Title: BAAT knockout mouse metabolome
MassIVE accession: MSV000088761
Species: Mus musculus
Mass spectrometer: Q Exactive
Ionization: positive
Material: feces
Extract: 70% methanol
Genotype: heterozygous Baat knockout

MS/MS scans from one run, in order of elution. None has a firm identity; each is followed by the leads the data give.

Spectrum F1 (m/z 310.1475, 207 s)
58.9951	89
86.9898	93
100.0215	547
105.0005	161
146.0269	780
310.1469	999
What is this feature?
Formula candidates: C16H24NO3S+ (94% of fragment height). If right, neutral C16H23NO3S, [M+H]+. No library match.

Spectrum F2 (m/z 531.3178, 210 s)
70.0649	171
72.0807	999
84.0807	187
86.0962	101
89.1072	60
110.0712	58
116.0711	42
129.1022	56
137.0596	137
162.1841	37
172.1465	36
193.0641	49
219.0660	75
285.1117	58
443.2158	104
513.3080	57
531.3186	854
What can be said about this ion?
Tentative composition C28H43N4O6+.

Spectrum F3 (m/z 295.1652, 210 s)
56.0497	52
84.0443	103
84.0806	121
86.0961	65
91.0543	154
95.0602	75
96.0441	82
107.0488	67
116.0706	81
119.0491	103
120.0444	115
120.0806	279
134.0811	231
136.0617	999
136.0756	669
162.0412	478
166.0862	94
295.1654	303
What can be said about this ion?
Composition C15H23N2O4+; not identified further.

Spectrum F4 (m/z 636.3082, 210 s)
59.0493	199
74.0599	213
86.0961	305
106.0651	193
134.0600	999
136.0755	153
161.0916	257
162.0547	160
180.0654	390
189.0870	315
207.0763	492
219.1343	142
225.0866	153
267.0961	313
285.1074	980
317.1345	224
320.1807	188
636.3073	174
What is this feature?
Fragments with one fitting formula: 161.0916 C6H13N2O3+, 86.0961 C5H12N+, 74.0599 C3H8NO+. Possible markers: 86.0961 (leucine or isoleucine immonium). Formula: undetermined. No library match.

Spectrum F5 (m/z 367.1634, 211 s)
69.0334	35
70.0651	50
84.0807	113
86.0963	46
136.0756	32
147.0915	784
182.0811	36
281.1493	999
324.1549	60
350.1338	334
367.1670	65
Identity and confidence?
Fragments with one fitting formula: 147.0915 C9H11N2+, 84.0807 C5H10N+, 70.0651 C4H8N+. Formula: undetermined. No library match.

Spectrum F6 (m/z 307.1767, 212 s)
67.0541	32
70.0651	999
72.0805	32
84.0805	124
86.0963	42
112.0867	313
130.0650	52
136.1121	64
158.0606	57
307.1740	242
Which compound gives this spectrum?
Fragments with one fitting formula: 112.0867 C5H10N3+, 84.0805 C5H10N+, 70.0651 C4H8N+. Possible markers: 70.0651 (proline immonium). Formula candidates: C15H23N4O3+ (83% of fragment height). If right, neutral C15H22N4O3, [M+H]+. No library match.

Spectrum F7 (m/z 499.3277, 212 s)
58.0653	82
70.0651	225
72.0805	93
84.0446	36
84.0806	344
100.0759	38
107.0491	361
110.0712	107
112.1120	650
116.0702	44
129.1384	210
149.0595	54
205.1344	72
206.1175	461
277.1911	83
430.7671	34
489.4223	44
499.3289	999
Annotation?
Tentatively O=C(CCc1ccccc1O)NCCCNCCCCNCCCNC(=O)CCc1ccccc1O or a related isomer (C28H42N4O4, [M+H]+).
Ranked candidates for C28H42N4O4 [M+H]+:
O=C(CCc1ccccc1O)NCCCNCCCCNCCCNC(=O)CCc1ccccc1O: 0.17
NCCCNCCCCN(CCCNC(=O)CCc1ccc(O)cc1)C(=O)CCc1ccc(O)cc1 (in silico): 0.07
O=C(CCc1ccc(O)cc1)NCCCNCCCCNCCCNC(=O)CCc1ccc(O)cc1: 0.04
not listed: 0.72

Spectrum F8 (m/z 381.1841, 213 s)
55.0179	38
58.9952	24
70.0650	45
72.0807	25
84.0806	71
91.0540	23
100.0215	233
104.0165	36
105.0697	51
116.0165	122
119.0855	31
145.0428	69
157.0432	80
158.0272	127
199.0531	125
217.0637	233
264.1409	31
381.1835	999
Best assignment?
Tentative composition C18H26N3O6+. The selected precursor is its M+1 isotope peak.

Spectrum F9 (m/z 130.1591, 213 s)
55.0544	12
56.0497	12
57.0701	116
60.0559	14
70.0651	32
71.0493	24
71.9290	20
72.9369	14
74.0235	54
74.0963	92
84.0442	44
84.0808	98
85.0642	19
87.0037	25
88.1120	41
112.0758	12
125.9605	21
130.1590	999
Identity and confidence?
Precursor loses C3H6 to 88.1120, C4H8 to 74.0963. Composition C8H20N+; not identified further.

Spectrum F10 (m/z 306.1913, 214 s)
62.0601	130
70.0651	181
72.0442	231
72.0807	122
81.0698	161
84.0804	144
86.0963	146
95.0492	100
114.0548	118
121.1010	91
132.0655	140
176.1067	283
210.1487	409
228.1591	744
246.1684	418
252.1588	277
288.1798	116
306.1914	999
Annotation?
Precursor loses H2O to 288.1798, 3 H2O to 252.1588. Likely formula C14H27NO6 ([M+H]+, ion C14H28NO6+).

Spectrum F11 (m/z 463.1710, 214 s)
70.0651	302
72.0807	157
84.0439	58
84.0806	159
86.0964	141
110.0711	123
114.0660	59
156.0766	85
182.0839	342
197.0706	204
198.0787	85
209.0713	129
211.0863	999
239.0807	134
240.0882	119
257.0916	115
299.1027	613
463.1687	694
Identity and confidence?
Fragments with one fitting formula: 84.0806 C5H10N+, 72.0807 C4H10N+, 70.0651 C4H8N+. Possible markers: 84.0806 (lysine or pipecolate immonium), 70.0651 (proline immonium). Formula: undetermined. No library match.

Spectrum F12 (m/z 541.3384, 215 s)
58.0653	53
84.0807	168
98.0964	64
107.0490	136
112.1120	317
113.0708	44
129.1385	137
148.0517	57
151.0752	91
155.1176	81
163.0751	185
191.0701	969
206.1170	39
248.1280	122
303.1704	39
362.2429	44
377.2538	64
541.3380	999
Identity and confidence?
Likely formula C30H44N4O5 ([M+H]+, ion C30H45N4O5+).

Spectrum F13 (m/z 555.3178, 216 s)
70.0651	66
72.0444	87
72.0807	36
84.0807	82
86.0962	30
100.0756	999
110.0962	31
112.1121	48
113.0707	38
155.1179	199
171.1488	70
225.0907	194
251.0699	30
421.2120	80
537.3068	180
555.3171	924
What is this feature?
Precursor loses H2O to 537.3068. Fragments with one fitting formula: 155.1179 C8H15N2O+, 100.0756 C5H10NO+, 72.0444 C3H6NO+. Formula candidates: C30H43N4O6+ (97% of fragment height). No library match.

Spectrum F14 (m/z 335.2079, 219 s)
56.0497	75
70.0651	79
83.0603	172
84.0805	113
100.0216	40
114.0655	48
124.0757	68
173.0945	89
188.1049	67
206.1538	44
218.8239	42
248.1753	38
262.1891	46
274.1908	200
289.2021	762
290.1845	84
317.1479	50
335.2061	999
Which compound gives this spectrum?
Precursor loses CH2O2 to 289.2021. Fragments with one fitting formula: 84.0805 C5H10N+, 83.0603 C4H7N2+, 70.0651 C4H8N+. Formula candidates: C17H27N4O3+ (77% of fragment height). If right, neutral C17H26N4O3, [M+H]+. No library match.

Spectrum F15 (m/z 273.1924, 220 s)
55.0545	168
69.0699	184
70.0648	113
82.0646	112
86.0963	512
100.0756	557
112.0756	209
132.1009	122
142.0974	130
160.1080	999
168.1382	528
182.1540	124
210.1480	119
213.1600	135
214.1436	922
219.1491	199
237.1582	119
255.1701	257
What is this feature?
Fragments with one fitting formula: 168.1382 C10H18NO+, 160.1080 C6H14N3O2+, 100.0756 C5H10NO+. Formula candidates: C12H25N4O3+ (87% of fragment height). If right, neutral C12H24N4O3, [M+H]+. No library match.

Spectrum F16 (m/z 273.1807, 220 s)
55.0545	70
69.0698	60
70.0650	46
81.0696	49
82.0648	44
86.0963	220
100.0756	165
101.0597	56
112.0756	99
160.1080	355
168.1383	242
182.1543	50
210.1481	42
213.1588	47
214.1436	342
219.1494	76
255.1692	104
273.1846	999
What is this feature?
Precursor loses H2O to 255.1692, 3 H2O to 219.1494, C2H4O2 to 213.1588. Fragments with one fitting formula: 168.1383 C10H18NO+, 100.0756 C5H10NO+, 86.0963 C5H12N+. Possible markers: 86.0963 (leucine or isoleucine immonium). Formula: undetermined. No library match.

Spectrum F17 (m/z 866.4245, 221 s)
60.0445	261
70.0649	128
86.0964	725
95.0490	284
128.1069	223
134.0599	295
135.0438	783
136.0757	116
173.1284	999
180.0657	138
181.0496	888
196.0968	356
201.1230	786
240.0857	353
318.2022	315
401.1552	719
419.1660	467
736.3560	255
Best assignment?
Fragments with one fitting formula: 173.1284 C8H17N2O2+, 95.0490 C6H7O+, 86.0964 C5H12N+. Possible markers: 86.0964 (leucine or isoleucine immonium). Formula: undetermined. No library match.

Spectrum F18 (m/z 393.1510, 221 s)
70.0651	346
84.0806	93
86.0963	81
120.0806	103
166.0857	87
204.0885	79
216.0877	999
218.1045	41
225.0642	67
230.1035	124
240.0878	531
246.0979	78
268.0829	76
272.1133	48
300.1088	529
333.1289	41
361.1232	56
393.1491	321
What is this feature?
Tentatively COC(=O)NC(C(=O)OC)C(O)Cc1c(C)nc2n(C)c3nc[nH]c3c(=O)n12 (C16H20N6O6, [M+H]+). Class: Carboxylic acids and derivatives.
Ranked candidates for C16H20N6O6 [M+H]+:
COC(=O)NC(C(=O)OC)C(O)Cc1c(C)nc2n(C)c3nc[nH]c3c(=O)n12: 0.67
not listed: 0.33

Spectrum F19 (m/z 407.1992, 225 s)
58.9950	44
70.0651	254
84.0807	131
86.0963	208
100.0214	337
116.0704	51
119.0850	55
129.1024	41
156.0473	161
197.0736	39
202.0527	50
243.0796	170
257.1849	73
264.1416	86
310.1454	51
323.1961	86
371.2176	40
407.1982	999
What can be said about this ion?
Fragments with one fitting formula: 86.0963 C5H12N+, 84.0807 C5H10N+, 70.0651 C4H8N+. Possible markers: 86.0963 (leucine or isoleucine immonium), 84.0807 (lysine or pipecolate immonium), 70.0651 (proline immonium). Formula candidates: C21H31N2O4S+ (93% of fragment height). If right, neutral C21H30N2O4S, [M+H]+. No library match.

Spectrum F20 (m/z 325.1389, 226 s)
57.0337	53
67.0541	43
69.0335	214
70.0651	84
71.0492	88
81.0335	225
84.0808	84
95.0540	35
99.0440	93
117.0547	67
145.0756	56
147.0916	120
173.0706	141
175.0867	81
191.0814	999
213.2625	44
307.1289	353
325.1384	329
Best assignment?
Precursor loses H2O to 307.1289. Likely Quinoxalinedione + 2Methyl +, Cc1cc2[nH]c(=O)c(=O)n(CC(O)C(O)C(O)CO)c2cc1C (C15H20N2O6, [M+H]+).
Ranked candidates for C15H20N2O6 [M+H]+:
Quinoxalinedione + 2Methyl +, Cc1cc2[nH]c(=O)c(=O)n(CC(O)C(O)C(O)CO)c2cc1C: 0.82
not listed: 0.18

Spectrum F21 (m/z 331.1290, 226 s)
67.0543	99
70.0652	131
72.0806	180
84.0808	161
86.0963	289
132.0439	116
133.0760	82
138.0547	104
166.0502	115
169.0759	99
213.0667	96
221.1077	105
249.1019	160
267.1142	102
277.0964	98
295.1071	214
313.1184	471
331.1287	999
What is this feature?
Precursor loses H2O to 313.1184, 2 H2O to 295.1071, CH2O2 + H2O to 267.1142, C6H10O5 to 169.0759. Tentative composition C12H24N2NaO5S+. This ion alone may not settle the call.

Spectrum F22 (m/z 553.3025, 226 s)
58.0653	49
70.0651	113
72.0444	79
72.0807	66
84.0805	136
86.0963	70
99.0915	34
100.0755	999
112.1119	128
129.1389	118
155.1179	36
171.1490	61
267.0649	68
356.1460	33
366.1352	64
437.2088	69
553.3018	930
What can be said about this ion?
Fragments with one fitting formula: 112.1119 C7H14N+, 100.0755 C5H10NO+, 84.0805 C5H10N+. Formula: undetermined. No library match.

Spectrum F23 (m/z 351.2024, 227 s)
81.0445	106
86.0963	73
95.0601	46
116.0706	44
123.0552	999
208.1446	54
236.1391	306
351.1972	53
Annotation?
Likely formula C17H26N4O4 ([M+H]+, ion C17H27N4O4+).

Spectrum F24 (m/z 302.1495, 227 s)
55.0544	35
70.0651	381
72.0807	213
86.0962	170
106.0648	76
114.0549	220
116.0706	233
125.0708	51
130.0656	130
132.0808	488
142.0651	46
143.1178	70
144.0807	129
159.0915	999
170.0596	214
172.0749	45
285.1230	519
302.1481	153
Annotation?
Precursor loses NH3 to 285.1230. [M+H]+ of C16H19N3O3; probably trp-pro, NC(Cc1c[nH]c2ccccc12)C(=O)N1CCCC1C(=O)O or a near isomer.
Ranked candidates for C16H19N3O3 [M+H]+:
trp-pro, NC(Cc1c[nH]c2ccccc12)C(=O)N1CCCC1C(=O)O: 0.80
not listed: 0.20

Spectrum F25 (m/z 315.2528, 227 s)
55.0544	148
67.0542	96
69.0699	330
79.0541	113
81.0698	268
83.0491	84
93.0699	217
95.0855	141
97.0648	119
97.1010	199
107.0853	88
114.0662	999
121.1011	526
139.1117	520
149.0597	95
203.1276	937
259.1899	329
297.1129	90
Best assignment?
Precursor loses C4H8 to 259.1899. Likely Dibutyl sebacate, CCCCOC(=O)CCCCCCCCC(=O)OCCCC (C18H34O4, [M+H]+). Class: Fatty Acyls.
Ranked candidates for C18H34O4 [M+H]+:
Dibutyl sebacate, CCCCOC(=O)CCCCCCCCC(=O)OCCCC: 0.89
not listed: 0.11
